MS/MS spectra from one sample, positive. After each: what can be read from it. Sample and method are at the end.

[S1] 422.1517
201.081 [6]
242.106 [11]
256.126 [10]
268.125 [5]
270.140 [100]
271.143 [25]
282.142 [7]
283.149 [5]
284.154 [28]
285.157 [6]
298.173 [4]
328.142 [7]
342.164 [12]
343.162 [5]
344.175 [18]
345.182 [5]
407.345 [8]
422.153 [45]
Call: Tentatively CC(C)c1nc(N(C)S(C)(=O)=O)nc(-c2ccc(F)cc2)c1C=CC1OCCO1 or a related isomer (C20H24FN3O4S, [M+H]+). Retention 6.6 min.
Peaks: 201.081 C12H10FN2+; 242.106 C11H15FN2O3+•; 268.125 C16H15FN3+; 270.140 C16H17FN3+; 282.142 C14H21FN3S+; 283.149 C19H20FO+; 284.154 C17H19FN3+; 344.175 C19H23FN3O2+; 422.153 C20H25FN3O4S+ precursor

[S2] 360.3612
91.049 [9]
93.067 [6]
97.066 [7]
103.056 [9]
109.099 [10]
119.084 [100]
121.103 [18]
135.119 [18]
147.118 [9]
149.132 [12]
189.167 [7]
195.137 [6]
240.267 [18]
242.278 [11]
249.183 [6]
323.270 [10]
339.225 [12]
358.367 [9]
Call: Best ion formula, uncertain: C25H46N+. Retention 9.0 min.

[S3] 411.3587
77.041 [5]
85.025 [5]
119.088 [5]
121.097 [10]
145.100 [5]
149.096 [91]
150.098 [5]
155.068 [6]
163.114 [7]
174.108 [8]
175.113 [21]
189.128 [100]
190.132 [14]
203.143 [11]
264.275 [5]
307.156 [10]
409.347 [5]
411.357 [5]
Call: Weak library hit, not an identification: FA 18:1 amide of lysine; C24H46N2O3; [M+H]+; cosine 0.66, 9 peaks. Tentative formulas, best first: C29H47O+ (49% of fragment height); C24H47N2O3+ (56% of fragment height). Small ions: 121.097 C4H13N2O2+. Retention 7.6 min.

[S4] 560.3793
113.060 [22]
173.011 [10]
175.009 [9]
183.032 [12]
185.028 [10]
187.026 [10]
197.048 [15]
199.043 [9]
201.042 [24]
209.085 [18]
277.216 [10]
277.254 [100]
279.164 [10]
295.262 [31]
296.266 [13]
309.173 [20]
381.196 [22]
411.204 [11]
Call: Small ions: 113.060 C6H9O2+. Retention 11.3 min.

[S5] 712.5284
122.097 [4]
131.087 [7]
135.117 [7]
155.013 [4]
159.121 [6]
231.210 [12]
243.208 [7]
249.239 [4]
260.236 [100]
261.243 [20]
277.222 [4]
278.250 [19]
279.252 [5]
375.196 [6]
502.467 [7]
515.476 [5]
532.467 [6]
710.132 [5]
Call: Tentatively the lipid HexCer 34:3;O3 (C40H73NO9, [M+H]+). A better scan would help confirm this. Retention 12.6 min.
Peaks: 122.097 C8H12N+; 135.117 C10H15+; 231.210 C17H27+; 260.236 C18H30N+; 261.243 C15H33O3+; 375.196 C25H27O3+

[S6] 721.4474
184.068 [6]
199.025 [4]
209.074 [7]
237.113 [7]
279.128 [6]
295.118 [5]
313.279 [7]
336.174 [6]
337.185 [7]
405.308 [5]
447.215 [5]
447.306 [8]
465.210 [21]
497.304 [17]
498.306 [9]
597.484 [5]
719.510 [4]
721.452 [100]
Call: Unassigned. Retention 12.1 min.

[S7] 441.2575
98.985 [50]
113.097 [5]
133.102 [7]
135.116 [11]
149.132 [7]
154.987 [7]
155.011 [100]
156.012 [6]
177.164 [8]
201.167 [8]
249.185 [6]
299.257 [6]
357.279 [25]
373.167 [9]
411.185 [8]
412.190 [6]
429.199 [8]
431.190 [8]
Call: Tentatively the lipid LPG O-14:1 (C20H41O8P, [M+H]+). A better scan would help confirm this. Retention 6.8 min.
Peaks: 98.985 H4O4P+; 113.097 C7H13O+; 135.116 C10H15+; 149.132 C11H17+; 155.011 C3H8O5P+; 177.164 C13H21+; 299.257 C18H35O3+

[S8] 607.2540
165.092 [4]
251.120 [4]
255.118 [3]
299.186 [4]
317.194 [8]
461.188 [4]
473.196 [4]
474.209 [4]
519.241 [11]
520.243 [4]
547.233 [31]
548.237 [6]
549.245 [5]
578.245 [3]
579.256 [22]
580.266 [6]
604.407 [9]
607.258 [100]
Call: Best ion formula, uncertain: C35H35N4O6+. Retention 10.8 min.

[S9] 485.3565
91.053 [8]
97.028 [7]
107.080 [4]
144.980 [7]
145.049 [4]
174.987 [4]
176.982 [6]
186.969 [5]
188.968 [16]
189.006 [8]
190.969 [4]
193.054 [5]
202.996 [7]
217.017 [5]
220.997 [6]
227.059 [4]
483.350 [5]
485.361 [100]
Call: Best ion formula, uncertain: C29H50NaO4+. This ion alone may not settle the call. Retention 14.2 min.

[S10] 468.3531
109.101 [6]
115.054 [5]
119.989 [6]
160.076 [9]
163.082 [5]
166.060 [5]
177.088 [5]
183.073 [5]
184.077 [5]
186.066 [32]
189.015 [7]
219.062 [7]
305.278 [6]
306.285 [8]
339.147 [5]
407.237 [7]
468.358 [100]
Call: Small ions: 115.054 C9H7+, 109.101 C8H13+. Retention 13.2 min.

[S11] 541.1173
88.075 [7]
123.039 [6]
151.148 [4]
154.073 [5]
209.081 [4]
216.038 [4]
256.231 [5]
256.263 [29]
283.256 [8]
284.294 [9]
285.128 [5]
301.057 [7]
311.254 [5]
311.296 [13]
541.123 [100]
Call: Small ions: 151.148 C11H19+, 88.075 C4H10NO+. Retention 16.6 min.

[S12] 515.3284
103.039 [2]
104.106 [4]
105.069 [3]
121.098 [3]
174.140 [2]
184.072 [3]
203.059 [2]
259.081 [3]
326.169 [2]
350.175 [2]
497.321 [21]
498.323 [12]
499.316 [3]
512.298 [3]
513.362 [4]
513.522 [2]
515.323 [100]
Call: Neutral losses: H2O to 497.321. Small ions: 105.069 C8H9+, 104.106 C5H14NO+, 103.039 C4H7O3+. Possible markers: 104.106 (choline). Retention 7.9 min.

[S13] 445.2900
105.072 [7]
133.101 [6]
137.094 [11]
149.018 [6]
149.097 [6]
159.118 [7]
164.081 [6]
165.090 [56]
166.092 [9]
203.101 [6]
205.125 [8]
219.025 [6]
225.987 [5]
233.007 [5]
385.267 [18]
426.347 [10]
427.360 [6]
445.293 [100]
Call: Best ion formula, uncertain: C25H42NaO5+. A better scan would help confirm this. Retention 12.5 min.
Peaks: 133.101 C10H13+; 137.094 C7H14NaO+; 165.090 C10H13O2+; 219.025 C9H8NaO5+; 445.293 C25H42NaO5+ precursor

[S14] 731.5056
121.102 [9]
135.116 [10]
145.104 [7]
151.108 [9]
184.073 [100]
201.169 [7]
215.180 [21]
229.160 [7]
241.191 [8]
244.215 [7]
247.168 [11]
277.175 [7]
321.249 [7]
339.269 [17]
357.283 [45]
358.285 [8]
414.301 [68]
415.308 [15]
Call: Small ions: 151.108 C5H15N2O3+, 121.102 C9H13+. Retention 14.1 min.

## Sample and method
Species: Homo sapiens and Solanum lycopersicum mixture
Acquired on: maXis
Serum percent: 20
Extract: 70/30 methanol/water, SPE Oasis HLB
Material: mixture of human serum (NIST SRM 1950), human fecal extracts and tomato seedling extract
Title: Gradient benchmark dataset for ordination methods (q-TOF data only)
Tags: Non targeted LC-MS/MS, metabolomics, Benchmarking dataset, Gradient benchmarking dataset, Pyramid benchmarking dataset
